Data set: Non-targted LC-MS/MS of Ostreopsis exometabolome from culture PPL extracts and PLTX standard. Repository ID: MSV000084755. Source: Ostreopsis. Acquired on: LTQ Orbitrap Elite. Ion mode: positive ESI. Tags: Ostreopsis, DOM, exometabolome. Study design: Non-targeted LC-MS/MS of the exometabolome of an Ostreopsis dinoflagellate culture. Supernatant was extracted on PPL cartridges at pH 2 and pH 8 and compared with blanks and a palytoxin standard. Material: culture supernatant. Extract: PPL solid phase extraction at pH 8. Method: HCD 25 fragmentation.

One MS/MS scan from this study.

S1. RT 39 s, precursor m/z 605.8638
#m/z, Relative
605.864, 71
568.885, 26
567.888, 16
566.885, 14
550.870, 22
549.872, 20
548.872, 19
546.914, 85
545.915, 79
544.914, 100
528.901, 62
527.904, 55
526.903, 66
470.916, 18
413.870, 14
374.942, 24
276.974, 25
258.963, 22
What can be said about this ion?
Reads as inorganic or metal-containing ion. (p = 0.65)
